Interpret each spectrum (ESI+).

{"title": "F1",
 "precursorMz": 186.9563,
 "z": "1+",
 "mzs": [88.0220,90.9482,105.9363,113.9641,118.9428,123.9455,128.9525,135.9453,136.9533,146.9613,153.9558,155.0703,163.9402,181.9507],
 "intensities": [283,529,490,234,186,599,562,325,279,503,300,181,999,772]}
Likely inorganic or metal-containing ion. (p = 0.80). Retention 93 s.

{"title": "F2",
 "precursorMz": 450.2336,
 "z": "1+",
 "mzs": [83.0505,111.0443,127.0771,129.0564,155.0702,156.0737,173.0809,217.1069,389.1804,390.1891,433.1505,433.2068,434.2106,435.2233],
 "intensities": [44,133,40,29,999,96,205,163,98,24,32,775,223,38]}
Likely 1,4,7,14,17,20-hexaoxacyclohexacosane-8,13,21,26-tetrone, O=C1CCCCC(=O)OCCOCCOC(=O)CCCCC(=O)OCCOCCO1 (C20H32O10, [M+NH4]+). Likely class: Carboxylic acids and derivatives. (p = 0.74). Retention 92 s.
Peaks:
- m/z 111.0443 C6H7O2+
- m/z 217.1069 C10H17O5+
- m/z 389.1804 C18H29O9+ (loss of C2H7NO)
- m/z 433.2068 C20H33O10+ (loss of NH3)
Ranked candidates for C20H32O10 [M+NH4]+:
- 1,4,7,14,17,20-hexaoxacyclohexacosane-8,13,21,26-tetrone, O=C1CCCCC(=O)OCCOCCOC(=O)CCCCC(=O)OCCOCCO1 (74%)
- other (26%)

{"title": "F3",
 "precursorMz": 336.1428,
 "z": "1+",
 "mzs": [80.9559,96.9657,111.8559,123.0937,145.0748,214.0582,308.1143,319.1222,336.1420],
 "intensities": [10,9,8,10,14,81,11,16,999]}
Ion formula probably C16H19N5NaO2+. A better scan would help confirm this. (p = 0.73). Retention 92 s.
Peaks:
- m/z 145.0748 C7H10N2Na+
- m/z 214.0582 C9H9N3NaO2+
- m/z 308.1143 C14H15N5NaO2+ (loss of C2H4)
- m/z 336.1420 C16H19N5NaO2+ (precursor)

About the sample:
Organism or sample type: Homo sapiens
Instrument: Q Exactive
Study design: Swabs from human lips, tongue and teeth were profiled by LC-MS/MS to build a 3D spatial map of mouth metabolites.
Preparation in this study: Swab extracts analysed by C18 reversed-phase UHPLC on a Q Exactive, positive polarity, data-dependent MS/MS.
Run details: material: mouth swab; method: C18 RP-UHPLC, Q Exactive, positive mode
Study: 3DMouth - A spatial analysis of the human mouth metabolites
